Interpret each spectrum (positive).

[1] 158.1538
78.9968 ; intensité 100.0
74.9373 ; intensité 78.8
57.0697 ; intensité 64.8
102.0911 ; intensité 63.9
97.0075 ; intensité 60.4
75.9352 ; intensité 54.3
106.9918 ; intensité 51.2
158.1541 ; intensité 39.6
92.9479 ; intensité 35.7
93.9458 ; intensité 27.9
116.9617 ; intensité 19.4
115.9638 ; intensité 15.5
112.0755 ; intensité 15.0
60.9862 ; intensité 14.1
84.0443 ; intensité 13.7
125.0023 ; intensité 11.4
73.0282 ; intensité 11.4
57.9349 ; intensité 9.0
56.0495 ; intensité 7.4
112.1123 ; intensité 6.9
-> Ion formula probably C9H20NO+. Some main peaks are unassigned, so the spectrum may be mixed. Eluted at 502 s.

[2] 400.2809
130.0506 ; intensité 100.0 [C5H8NO3+]
147.0773 ; intensité 94.9
72.0810 ; intensité 70.1 [C4H10N+]
84.0446 ; intensité 24.1 [C4H6NO+]
75.0741 ; intensité 5.4
-> Ion formula probably C20H38N3O5+. Eluted at 507 s.
Possible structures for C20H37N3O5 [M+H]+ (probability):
CCCCCCCCCCCC(=O)NC(C)C(=O)NC(CCC(N)=O)C(=O)O: 0.28
not listed: 0.72

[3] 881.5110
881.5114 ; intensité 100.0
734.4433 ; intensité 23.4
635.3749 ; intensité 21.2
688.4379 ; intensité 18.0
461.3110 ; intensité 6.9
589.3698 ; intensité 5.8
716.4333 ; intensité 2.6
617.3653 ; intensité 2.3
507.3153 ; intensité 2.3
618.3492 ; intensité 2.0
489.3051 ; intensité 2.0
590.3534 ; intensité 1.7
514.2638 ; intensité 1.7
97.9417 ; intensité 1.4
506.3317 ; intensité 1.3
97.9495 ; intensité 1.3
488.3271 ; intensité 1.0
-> Ion C43H70N8NaO10+, likely [M+Na]+ of C43H70N8O10; structure open. This ion alone may not settle the call. Eluted at 517 s.

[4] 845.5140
340.2229 ; intensité 100.0
453.3067 ; intensité 67.5
212.1644 ; intensité 48.9 [C12H22NO2+]
101.0708 ; intensité 44.5 [C4H9N2O+]
370.2086 ; intensité 35.1 [C16H28N5O5+]
242.1501 ; intensité 28.6 [C11H20N3O3+]
354.2386 ; intensité 25.7
680.4332 ; intensité 24.4 [C33H58N7O8+]
581.3652 ; intensité 24.3 [C28H49N6O7+]
197.1283 ; intensité 19.8 [C10H17N2O2+]
352.1977 ; intensité 19.7 [C16H26N5O4+]
184.1695 ; intensité 18.5 [C11H22NO+]
214.1553 ; intensité 17.8 [C10H20N3O2+]
228.1346 ; intensité 16.8 [C10H18N3O3+]
353.1808 ; intensité 16.5
183.1128 ; intensité 15.1 [C9H15N2O2+]
166.0862 ; intensité 14.7 [C9H12NO2+]
226.1802 ; intensité 12.2 [C13H24NO2+]
225.1235 ; intensité 11.7 [C11H17N2O3+]
356.1931 ; intensité 11.1 [C15H26N5O5+]
375.2023 ; intensité 10.6
200.1390 ; intensité 10.6 [C9H18N3O2+]
-> Ion formula probably C42H69N8O10+. Eluted at 490 s.

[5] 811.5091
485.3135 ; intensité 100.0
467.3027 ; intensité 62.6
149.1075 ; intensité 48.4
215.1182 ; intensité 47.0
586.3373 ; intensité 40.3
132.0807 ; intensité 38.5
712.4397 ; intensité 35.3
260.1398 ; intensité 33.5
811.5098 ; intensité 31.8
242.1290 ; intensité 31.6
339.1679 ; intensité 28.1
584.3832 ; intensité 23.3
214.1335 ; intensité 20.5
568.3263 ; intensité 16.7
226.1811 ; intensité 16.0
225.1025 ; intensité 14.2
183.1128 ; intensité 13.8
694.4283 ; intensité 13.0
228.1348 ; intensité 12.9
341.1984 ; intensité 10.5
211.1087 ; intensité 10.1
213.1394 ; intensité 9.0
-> Fragments with one fitting formula: 149.1075 C9H13N2+, 132.0807 C9H10N+. Eluted at 513 s.

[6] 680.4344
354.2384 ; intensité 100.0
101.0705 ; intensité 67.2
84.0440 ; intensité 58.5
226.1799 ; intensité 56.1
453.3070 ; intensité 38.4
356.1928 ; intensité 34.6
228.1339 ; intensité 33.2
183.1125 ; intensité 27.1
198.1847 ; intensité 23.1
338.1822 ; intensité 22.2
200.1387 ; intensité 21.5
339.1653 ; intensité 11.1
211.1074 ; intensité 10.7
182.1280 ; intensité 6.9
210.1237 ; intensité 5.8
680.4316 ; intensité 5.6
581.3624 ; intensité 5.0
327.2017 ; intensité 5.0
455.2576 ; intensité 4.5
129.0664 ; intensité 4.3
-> Fragments with one fitting formula: 101.0705 C4H9N2O+, 84.0440 C4H6NO+. Commonly read as 84.0440 (glutamate or glutamine fragment), though other structures fit. Eluted at 502 s.

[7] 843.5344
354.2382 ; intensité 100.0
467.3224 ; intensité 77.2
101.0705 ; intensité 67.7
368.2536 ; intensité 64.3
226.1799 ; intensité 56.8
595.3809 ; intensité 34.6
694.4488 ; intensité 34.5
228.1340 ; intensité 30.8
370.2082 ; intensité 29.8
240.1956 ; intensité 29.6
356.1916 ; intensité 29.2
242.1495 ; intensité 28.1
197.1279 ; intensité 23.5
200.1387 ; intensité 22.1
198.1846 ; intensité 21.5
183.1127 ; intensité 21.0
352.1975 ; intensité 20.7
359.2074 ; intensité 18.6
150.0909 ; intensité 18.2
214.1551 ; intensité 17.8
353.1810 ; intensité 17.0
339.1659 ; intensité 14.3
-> Fragments with one fitting formula: 150.0909 C9H12NO+, 101.0705 C4H9N2O+. Eluted at 514 s.

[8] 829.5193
354.2383 ; intensité 100.0 [C18H32N3O4+]
453.3062 ; intensité 57.8
226.1800 ; intensité 55.3 [C13H24NO2+]
101.0708 ; intensité 44.1 [C4H9N2O+]
228.1343 ; intensité 40.6 [C10H18N3O3+]
183.1129 ; intensité 30.8 [C9H15N2O2+]
356.1920 ; intensité 30.0
680.4300 ; intensité 23.5
338.1822 ; intensité 23.2 [C15H24N5O4+]
200.1388 ; intensité 21.9 [C9H18N3O2+]
581.3636 ; intensité 21.1
198.1851 ; intensité 20.0 [C12H24NO+]
339.1658 ; intensité 18.8 [C15H23N4O5+]
211.1077 ; intensité 13.9 [C10H15N2O3+]
182.1285 ; intensité 13.1 [C9H16N3O+]
359.2070 ; intensité 12.7
150.0912 ; intensité 12.1 [C9H12NO+]
455.2616 ; intensité 9.4 [C20H35N6O6+]
210.1236 ; intensité 9.2 [C10H16N3O2+]
476.2859 ; intensité 8.2
586.3344 ; intensité 7.5 [C29H44N7O6+]
377.2183 ; intensité 6.7
-> Ion C42H69N8O9+, likely [M+H]+ of C42H68N8O9; structure open. Eluted at 503 s.

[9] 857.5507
368.2538 ; intensité 100.0 [C19H34N3O4+]
240.1955 ; intensité 55.0 [C14H26NO2+]
481.3379 ; intensité 54.8
101.0705 ; intensité 52.3 [C4H9N2O+]
370.2077 ; intensité 36.6
242.1496 ; intensité 34.3 [C11H20N3O3+]
708.4651 ; intensité 26.5 [C35H62N7O8+]
197.1278 ; intensité 25.8 [C10H17N2O2+]
212.2005 ; intensité 22.7 [C13H26NO+]
352.1974 ; intensité 22.0 [C16H26N5O4+]
609.3958 ; intensité 21.8 [C30H53N6O7+]
382.2695 ; intensité 20.7 [C20H36N3O4+]
214.1548 ; intensité 18.0 [C10H20N3O2+]
353.1815 ; intensité 17.6 [C16H25N4O5+]
354.2385 ; intensité 16.6
225.1233 ; intensité 16.0 [C11H17N2O3+]
356.1926 ; intensité 14.8 [C15H26N5O5+]
150.0907 ; intensité 14.5 [C9H12NO+]
183.1126 ; intensité 14.3 [C9H15N2O2+]
228.1340 ; intensité 14.3 [C10H18N3O3+]
467.3227 ; intensité 14.1
254.2108 ; intensité 12.9 [C15H28NO2+]
-> [M+H]+ of C44H72N8O9; a weak lead is CCCCCCCC(=O)NC(C(=O)NC(CCC(N)=O)C(=O)NC(C(=O)NC(CCC(N)=O)C(=O)NC(C(=O)NC(C=O)Cc1ccccc1)C(C)C)C(C)CC)C(C)CC or something close to it. Eluted at 534 s.

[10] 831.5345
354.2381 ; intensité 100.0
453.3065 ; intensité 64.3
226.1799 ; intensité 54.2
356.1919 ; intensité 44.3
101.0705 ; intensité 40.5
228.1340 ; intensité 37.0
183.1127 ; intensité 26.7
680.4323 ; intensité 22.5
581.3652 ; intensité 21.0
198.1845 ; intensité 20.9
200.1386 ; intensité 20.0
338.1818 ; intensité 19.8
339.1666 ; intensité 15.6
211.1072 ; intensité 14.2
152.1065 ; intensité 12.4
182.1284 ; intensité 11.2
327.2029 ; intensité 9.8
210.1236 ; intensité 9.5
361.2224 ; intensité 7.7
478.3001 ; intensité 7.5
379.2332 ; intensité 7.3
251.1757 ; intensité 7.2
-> Fragments with one fitting formula: 152.1065 C9H14NO+, 101.0705 C4H9N2O+. Eluted at 498 s.

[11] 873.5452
368.2545 ; intensité 100.0
481.3388 ; intensité 94.9
382.2707 ; intensité 85.7
101.0709 ; intensité 75.6 [C4H9N2O+]
240.1963 ; intensité 50.5 [C14H26NO2+]
254.2117 ; intensité 45.2 [C15H28NO2+]
356.1933 ; intensité 44.0 [C15H26N5O5+]
228.1348 ; intensité 43.9 [C10H18N3O3+]
708.4655 ; intensité 42.8
609.3973 ; intensité 35.8
370.2089 ; intensité 34.3 [C16H28N5O5+]
183.1132 ; intensité 33.0 [C9H15N2O2+]
242.1504 ; intensité 31.2 [C11H20N3O3+]
200.1393 ; intensité 28.5 [C9H18N3O2+]
339.1667 ; intensité 23.8
226.2170 ; intensité 22.3 [C14H28NO+]
166.0864 ; intensité 21.3 [C9H12NO2+]
352.1981 ; intensité 21.0 [C16H26N5O4+]
197.1285 ; intensité 20.4 [C10H17N2O2+]
338.1832 ; intensité 19.9 [C17H26N2O5+•]
182.1290 ; intensité 17.6 [C9H16N3O+]
353.1821 ; intensité 16.9
-> [M+H]+ of C44H72N8O10; a weak lead is CCCCCCCC(=O)NC(C(=O)NC(CCC(N)=O)C(=O)NC(C(=O)NC(CCC(N)=O)C(=O)NC(C(=O)NC(Cc1ccccc1)C(=O)O)C(C)C)C(C)CC)C(C)CC or something close to it. Eluted at 535 s.
Possible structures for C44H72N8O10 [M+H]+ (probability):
CCCCCCCC(=O)NC(C(=O)NC(CCC(N)=O)C(=O)NC(C(=O)NC(CCC(N)=O)C(=O)NC(C(=O)NC(Cc1ccccc1)C(=O)O)C(C)C)C(C)CC)C(C)CC: 0.12
not listed: 0.88

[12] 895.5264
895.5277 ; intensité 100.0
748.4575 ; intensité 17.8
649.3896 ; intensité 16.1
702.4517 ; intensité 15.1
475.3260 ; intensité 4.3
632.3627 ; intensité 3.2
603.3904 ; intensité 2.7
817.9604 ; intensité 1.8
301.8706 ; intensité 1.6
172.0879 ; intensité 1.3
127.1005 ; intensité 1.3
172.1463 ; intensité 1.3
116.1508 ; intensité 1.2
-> [M+Na]+ of C44H72N8O10; a weak lead is CCCCCCCC(=O)NC(C(=O)NC(CCC(N)=O)C(=O)NC(C(=O)NC(CCC(N)=O)C(=O)NC(C(=O)NC(Cc1ccccc1)C(=O)O)C(C)C)C(C)CC)C(C)CC or something close to it. This ion alone may not settle the call. Eluted at 536 s.

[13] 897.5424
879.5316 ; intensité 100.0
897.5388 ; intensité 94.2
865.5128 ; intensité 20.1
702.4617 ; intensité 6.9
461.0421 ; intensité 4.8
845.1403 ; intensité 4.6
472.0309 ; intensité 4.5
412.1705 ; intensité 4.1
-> Mass differences fit H2O to 879.5316, CH4O to 865.5128. Eluted at 524 s.

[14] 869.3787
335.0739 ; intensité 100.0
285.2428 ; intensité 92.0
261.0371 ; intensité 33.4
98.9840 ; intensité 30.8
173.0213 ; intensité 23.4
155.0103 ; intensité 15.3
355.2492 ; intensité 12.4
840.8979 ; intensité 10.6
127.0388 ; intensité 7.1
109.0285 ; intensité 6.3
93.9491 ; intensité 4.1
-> Fragments with one fitting formula: 127.0388 C6H7O3+, 109.0285 C6H5O2+. Eluted at 536 s.

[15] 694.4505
101.0707 ; intensité 100.0 [C4H9N2O+]
368.2542 ; intensité 86.8
84.0441 ; intensité 81.7 [C4H6NO+]
467.3232 ; intensité 51.0 [C24H43N4O5+]
86.0961 ; intensité 46.7 [C5H12N+]
240.1961 ; intensité 45.8 [C14H26NO2+]
354.2388 ; intensité 42.2
356.1928 ; intensité 38.7 [C15H26N5O5+]
228.1346 ; intensité 31.7 [C10H18N3O3+]
183.1130 ; intensité 30.9 [C9H15N2O2+]
226.1805 ; intensité 24.4 [C13H24NO2+]
212.2011 ; intensité 23.7 [C13H26NO+]
338.1828 ; intensité 21.9 [C15H24N5O4+]
200.1391 ; intensité 20.9 [C9H18N3O2+]
553.4837 ; intensité 15.6
198.1852 ; intensité 14.8 [C12H24NO+]
352.1977 ; intensité 14.6 [C16H26N5O4+]
370.2097 ; intensité 13.5
197.1284 ; intensité 13.2 [C10H17N2O2+]
182.1281 ; intensité 11.9 [C9H16N3O+]
339.1664 ; intensité 11.6 [C15H23N4O5+]
214.1551 ; intensité 10.6 [C10H20N3O2+]
-> Ion formula probably C34H60N7O8+. Eluted at 518 s.

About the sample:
Species: Amycolatopsis japonicum
Mass spectrometer: Orbitrap ID-X
Preparation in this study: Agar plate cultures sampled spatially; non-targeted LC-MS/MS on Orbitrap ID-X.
Genotype: EDDS gene deletion mutant
Setting: agar plate
Data set: Spatial Metabolomics of Amycolatopsis japonicum and different soil strain interactions
Repository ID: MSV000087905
